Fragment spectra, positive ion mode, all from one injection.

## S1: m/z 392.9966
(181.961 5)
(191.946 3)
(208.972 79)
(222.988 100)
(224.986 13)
Likely inorganic or metal-containing ion. (p = 0.80). Elutes at 3.0 min.

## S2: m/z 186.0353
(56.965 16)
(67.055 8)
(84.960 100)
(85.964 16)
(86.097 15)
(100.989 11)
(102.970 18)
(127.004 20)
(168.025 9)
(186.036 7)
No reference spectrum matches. Formula: undetermined. Low-mass fragments fit 67.055 C5H7+. Elutes at 3.0 min.

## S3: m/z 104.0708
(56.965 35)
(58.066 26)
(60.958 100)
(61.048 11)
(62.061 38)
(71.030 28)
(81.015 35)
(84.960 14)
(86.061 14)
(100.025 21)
Ion C4H10NO2+, likely [M+H]+ of C4H9NO2; structure open. Some main peaks are unassigned, so the spectrum may be mixed. Elutes at 2.5 min.

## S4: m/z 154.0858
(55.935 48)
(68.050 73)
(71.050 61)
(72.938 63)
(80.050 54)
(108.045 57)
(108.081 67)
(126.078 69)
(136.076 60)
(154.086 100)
Ion C8H12NO2+, likely [M+H]+ of C8H11NO2; structure open. Elutes at 2.3 min.

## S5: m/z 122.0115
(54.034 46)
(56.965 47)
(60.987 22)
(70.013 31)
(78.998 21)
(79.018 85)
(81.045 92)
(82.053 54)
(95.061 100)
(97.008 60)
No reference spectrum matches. Formula: undetermined. Elutes at 3.0 min.

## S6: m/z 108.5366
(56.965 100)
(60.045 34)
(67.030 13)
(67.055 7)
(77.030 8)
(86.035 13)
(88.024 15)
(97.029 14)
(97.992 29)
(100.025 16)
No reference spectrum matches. Formula: undetermined. Elutes at 2.8 min.

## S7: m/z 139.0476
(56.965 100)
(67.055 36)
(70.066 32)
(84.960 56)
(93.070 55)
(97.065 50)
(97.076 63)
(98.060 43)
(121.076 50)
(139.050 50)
Composition C4H8N2NaO2+; not identified further. This ion alone may not settle the call. Elutes at 2.3 min.

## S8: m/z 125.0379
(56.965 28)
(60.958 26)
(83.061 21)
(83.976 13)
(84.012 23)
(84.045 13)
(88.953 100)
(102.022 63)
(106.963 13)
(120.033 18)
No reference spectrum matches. Formula: undetermined. Elutes at 2.6 min.

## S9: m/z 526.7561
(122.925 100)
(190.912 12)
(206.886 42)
Likely inorganic or metal-containing ion. (p = 0.80). Elutes at 2.9 min.

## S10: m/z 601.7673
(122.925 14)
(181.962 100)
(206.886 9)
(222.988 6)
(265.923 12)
Likely inorganic or metal-containing ion. (p = 0.80). Elutes at 3.0 min.

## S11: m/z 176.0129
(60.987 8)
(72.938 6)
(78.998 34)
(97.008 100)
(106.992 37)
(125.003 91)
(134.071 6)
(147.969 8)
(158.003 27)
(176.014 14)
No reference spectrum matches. Formula: undetermined. Precursor loses H2O to 158.003. Elutes at 2.0 min.

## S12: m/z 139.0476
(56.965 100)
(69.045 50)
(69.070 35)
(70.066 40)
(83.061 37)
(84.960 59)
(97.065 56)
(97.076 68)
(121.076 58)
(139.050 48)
Ion formula probably C4H8N2NaO2+. This ion alone may not settle the call. Elutes at 1.8 min.

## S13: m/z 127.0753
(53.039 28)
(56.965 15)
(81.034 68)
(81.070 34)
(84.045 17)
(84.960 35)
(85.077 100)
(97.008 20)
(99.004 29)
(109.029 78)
Ion C7H11O2+, likely [M+H]+ of C7H10O2; structure open. Some main peaks are unassigned, so the spectrum may be mixed. Elutes at 1.9 min.

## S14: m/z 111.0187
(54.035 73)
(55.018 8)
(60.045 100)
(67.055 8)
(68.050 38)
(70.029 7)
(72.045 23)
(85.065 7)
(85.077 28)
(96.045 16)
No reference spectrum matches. Formula: undetermined. Low-mass fragments fit 55.018 C3H3O+. Elutes at 1.9 min.

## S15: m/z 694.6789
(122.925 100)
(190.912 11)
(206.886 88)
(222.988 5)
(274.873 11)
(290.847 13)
Likely inorganic or metal-containing ion. (p = 0.80). Elutes at 3.0 min.

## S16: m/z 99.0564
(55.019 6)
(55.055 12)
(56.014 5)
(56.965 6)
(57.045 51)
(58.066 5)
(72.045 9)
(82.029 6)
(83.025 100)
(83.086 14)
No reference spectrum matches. Formula: undetermined. Precursor loses C2H2O to 57.045. Low-mass fragments fit 83.025 C3H3N2O+, 82.029 C4H4NO+, 72.045 C3H6NO+, 57.045 C2H5N2+, 56.014 C2H2NO+, 55.055 C4H7+, 55.019 C3H3O+. Elutes at 2.2 min.

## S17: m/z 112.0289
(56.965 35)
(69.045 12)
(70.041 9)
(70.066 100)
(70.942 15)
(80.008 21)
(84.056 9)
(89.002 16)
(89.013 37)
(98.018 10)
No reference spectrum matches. Formula: undetermined. Elutes at 2.4 min.

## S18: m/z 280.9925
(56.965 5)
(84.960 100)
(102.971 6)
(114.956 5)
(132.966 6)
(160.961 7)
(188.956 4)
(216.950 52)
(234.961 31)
Likely inorganic or metal-containing ion. (p = 0.80). Elutes at 2.6 min.

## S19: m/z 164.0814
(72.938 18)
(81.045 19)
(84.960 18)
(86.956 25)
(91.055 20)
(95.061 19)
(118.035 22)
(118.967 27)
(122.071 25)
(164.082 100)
Ion formula probably C8H10N3O+. This spectrum alone may not be enough to confirm it. Elutes at 1.8 min.

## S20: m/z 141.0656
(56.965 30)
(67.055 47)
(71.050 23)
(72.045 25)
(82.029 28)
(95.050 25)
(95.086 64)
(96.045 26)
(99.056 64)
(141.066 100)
Composition C6H9N2O2+; not identified further. (p = 0.98). Elutes at 2.0 min.
Annotated peaks: m/z 67.055 C5H7+ loss of CH2N2O2; m/z 71.050 C4H7O+ loss of C2H2N2O; m/z 72.045 C3H6NO+ loss of C3H3NO; m/z 82.029 C4H4NO+ loss of C2H5NO; m/z 96.045 C5H6NO+ loss of CH3NO; m/z 99.056 C4H7N2O+ loss of C2H2O; m/z 141.066 C6H9N2O2+ (precursor)

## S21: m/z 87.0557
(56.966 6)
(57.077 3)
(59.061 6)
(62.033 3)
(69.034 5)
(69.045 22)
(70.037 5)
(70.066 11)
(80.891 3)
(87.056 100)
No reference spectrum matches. Formula: undetermined. Precursor loses H2O to 69.045, CO to 59.061. Low-mass fragments fit 69.045 C3H5N2+, 59.061 C2H7N2+. Elutes at 2.1 min.

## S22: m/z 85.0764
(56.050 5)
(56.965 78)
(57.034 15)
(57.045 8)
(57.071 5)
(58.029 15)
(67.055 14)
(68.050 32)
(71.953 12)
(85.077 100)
Ion formula probably C4H9N2+. Elutes at 2.4 min.

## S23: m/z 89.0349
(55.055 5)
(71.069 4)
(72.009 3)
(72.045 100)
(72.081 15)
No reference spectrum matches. Formula: undetermined. Elutes at 2.3 min.

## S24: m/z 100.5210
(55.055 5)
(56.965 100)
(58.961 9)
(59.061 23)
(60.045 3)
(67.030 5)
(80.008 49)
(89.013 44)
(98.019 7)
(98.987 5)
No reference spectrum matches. Formula: undetermined. Elutes at 2.8 min.

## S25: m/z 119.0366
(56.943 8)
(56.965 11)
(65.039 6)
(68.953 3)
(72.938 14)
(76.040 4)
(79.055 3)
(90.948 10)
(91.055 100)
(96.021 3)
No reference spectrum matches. Formula: undetermined. Low-mass fragments fit 65.039 C5H5+. Elutes at 2.2 min.

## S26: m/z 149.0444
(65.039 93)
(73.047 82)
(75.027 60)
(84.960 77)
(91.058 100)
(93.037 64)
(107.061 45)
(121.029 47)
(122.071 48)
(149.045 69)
Possibly a dimer of the ion at 75.027. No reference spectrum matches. Formula: undetermined. Low-mass fragments fit 65.039 C5H5+. Elutes at 2.5 min.

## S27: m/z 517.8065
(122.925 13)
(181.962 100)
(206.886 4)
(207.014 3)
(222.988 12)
Likely inorganic or metal-containing ion. (p = 0.80). Elutes at 3.0 min.

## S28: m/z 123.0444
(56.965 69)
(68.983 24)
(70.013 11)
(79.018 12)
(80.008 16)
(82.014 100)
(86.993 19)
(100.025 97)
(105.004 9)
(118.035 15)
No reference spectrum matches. Formula: undetermined. Low-mass fragments fit 79.018 C5H3O+. Elutes at 2.7 min.

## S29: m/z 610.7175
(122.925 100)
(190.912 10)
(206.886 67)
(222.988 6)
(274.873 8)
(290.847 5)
Likely inorganic or metal-containing ion. (p = 0.80). Elutes at 3.0 min.

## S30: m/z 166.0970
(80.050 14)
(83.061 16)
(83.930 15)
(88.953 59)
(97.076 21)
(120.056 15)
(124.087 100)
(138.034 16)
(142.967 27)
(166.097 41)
Ion formula probably C8H12N3O+. (p = 0.61). Elutes at 1.9 min.
Chance of each structure for C8H11N3O [M+H]+: CC(=O)Nc1nc(N)ccc1C (in silico) 0.05; CC(=O)Nc1cc(C)cc(N)n1 (in silico) 0.04; CC(=O)Nc1ccc(C)c(N)n1 (in silico) 0.03; none of these 0.88
Annotated peaks: m/z 80.050 C5H6N+ loss of C3H6N2O; m/z 83.061 C4H7N2+ loss of C4H5NO; m/z 97.076 C5H9N2+ loss of C3H3NO; m/z 120.056 C6H6N3+ loss of C2H6O; m/z 124.087 C6H10N3+ loss of C2H2O; m/z 166.097 C8H12N3O+ (precursor)

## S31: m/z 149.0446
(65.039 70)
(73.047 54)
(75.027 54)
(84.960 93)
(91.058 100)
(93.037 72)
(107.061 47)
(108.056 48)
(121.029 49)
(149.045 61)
Possibly a dimer of the ion at 75.027. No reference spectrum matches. Formula: undetermined. Elutes at 1.9 min.

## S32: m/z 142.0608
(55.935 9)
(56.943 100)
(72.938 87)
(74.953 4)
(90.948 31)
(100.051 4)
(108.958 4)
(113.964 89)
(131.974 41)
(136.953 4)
Likely inorganic or metal-containing ion. (p = 0.80). Elutes at 1.9 min.

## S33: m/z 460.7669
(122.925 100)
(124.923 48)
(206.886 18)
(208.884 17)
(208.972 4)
Likely inorganic or metal-containing ion. (p = 0.80). Elutes at 2.9 min.

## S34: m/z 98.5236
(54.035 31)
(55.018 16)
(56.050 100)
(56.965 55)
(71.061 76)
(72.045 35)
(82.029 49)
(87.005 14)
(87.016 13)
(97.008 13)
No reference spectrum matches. Formula: undetermined. Elutes at 2.5 min.

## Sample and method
Organism or sample type: Arabidopsis thaliana
Acquired on: Q Exactive
Run details: time: 0 h after wounding; setting: ambient light; material: leaves; treatment: wounding; method: C18 reverse phase, positive ESI, Q Exactive; extract: methanol-water (1:1); genotype: wild type (Col)
Study: Athaliana WT mutant 0-6h positive mode
MassIVE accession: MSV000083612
